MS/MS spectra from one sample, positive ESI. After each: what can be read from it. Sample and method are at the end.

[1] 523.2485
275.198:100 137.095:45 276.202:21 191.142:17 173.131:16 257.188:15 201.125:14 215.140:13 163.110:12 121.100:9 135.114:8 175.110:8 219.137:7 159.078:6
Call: Tentative composition C27H39O10+. Elutes at 4.9 min.
Annotated peaks: m/z 121.100 C9H13+; m/z 137.095 C9H13O+; m/z 163.110 C11H15O+; m/z 173.131 C13H17+; m/z 175.110 C12H15O+; m/z 191.142 C13H19O+; m/z 201.125 C14H17O+; m/z 215.140 C15H19O+; m/z 219.137 C14H19O2+; m/z 257.188 C18H25O+; m/z 275.198 C18H27O2+
Candidates for C27H38O10 [M+H]+, with the chance of each: CC(C=CC1=C(C)C(=O)CCC1(C)C)=CC=CC(C)OC1OC(COC(=O)CC(=O)O)C(O)C(O)C1O (in silico): 0.12; none of these: 0.88

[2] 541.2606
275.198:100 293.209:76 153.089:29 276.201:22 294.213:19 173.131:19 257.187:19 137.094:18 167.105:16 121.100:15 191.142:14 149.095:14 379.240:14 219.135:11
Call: Ion C27H41O11+, likely [M+H]+ of C27H40O11; structure open. Elutes at 4.9 min.
Annotated peaks: m/z 121.100 C9H13+; m/z 137.094 C9H13O+; m/z 149.095 C10H13O+; m/z 153.089 C9H13O2+; m/z 167.105 C10H15O2+; m/z 173.131 C13H17+; m/z 191.142 C13H19O+; m/z 219.135 C14H19O2+; m/z 257.187 C18H25O+; m/z 275.198 C18H27O2+; m/z 293.209 C18H29O3+

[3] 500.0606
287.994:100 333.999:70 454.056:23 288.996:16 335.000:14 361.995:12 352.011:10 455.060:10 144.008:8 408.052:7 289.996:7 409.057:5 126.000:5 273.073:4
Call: Tentative composition C23H18NO10S+. Elutes at 4.9 min.
Annotated peaks: m/z 126.000 C5H4NOS+; m/z 289.996 C9H8NO8S+; m/z 408.052 C21H14NO6S+; m/z 454.056 C22H16NO8S+

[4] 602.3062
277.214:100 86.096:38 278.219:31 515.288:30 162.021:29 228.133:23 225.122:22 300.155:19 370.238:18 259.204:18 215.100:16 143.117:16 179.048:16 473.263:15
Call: Tentative composition C28H48N3O9S+. This scan alone may not settle the call. Elutes at 4.9 min.
Annotated peaks: m/z 86.096 C5H12N+; m/z 143.117 C7H15N2O+; m/z 162.021 C5H8NO3S+; m/z 215.100 C9H15N2O4+; m/z 225.122 C11H17N2O3+; m/z 228.133 C10H18N3O3+; m/z 259.204 C18H27O+

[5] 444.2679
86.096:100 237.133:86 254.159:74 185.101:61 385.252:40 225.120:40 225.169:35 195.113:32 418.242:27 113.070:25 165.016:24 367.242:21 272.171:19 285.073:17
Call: Low-mass fragments fit 86.096 C5H12N+. Often a marker: 86.096 (leucine or isoleucine immonium); isomers are possible. Elutes at 5.0 min.

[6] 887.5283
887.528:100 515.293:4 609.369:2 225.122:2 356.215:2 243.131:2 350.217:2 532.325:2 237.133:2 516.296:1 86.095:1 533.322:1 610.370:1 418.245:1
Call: Low-mass fragments fit 86.095 C5H12N+. Often a marker: 86.095 (leucine or isoleucine immonium); isomers are possible. Elutes at 5.0 min.

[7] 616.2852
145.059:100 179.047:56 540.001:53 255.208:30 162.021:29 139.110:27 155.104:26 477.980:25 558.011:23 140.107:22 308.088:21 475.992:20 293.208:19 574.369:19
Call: Low-mass fragments fit 145.059 C5H9N2O3+. Elutes at 5.0 min.

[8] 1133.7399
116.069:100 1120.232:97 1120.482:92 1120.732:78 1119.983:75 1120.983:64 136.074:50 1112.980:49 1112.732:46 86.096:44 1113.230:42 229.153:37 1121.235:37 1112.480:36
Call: Low-mass fragments fit 116.069 C5H10NO2+, 86.096 C5H12N+. Often a marker: 86.096 (leucine or isoleucine immonium); isomers are possible. Elutes at 5.1 min.

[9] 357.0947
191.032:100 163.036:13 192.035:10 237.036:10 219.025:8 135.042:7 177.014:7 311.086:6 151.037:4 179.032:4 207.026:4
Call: Ion C19H17O7+, likely [M+H]+ of C19H16O7; structure open. Elutes at 5.2 min.
Annotated peaks: m/z 135.042 C8H7O2+; m/z 151.037 C8H7O3+; m/z 179.032 C9H7O4+; m/z 191.032 C10H7O4+; m/z 207.026 C10H7O5+; m/z 237.036 C11H9O6+; m/z 311.086 C18H15O5+

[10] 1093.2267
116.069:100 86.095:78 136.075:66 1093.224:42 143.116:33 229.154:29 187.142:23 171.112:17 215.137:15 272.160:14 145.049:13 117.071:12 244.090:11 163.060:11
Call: Low-mass fragments fit 116.069 C5H10NO2+, 86.095 C5H12N+. Often a marker: 86.095 (leucine or isoleucine immonium); isomers are possible. Elutes at 5.2 min.

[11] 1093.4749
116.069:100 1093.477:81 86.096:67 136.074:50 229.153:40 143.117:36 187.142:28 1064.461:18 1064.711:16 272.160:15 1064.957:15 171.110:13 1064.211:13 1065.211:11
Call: Low-mass fragments fit 116.069 C5H10NO2+, 86.096 C5H12N+. Often a marker: 86.096 (leucine or isoleucine immonium); isomers are possible. Elutes at 5.2 min.

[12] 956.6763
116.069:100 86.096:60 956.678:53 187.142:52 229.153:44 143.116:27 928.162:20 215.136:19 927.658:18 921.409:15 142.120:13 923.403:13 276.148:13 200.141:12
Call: Low-mass fragments fit 116.069 C5H10NO2+, 86.096 C5H12N+. Often a marker: 86.096 (leucine or isoleucine immonium); isomers are possible. Elutes at 5.2 min.

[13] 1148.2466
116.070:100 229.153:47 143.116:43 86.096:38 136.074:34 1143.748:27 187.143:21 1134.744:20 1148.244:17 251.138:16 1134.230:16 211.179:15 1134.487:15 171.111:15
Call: Low-mass fragments fit 116.070 C5H10NO2+, 86.096 C5H12N+. Often a marker: 86.096 (leucine or isoleucine immonium); isomers are possible. Elutes at 5.2 min.

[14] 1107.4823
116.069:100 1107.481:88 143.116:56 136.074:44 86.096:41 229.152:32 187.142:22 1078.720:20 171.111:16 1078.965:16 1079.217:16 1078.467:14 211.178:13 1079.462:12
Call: Low-mass fragments fit 116.069 C5H10NO2+, 86.096 C5H12N+. Often a marker: 86.096 (leucine or isoleucine immonium); isomers are possible. Elutes at 5.3 min.

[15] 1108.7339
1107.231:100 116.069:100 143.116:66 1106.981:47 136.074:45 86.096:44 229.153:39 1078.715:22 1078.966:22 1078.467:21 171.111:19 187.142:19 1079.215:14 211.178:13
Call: Losses from the precursor: CH2O to 1078.715. Low-mass fragments fit 116.069 C5H10NO2+, 86.096 C5H12N+. Often a marker: 86.096 (leucine or isoleucine immonium); isomers are possible. Elutes at 5.3 min.

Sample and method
Source given for the study: food metagenome
Acquired on: maXis
Material: food
Extract: ethanol-water
Method: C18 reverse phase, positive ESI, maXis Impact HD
Dataset: GFOP - Food - Plate1-26;28
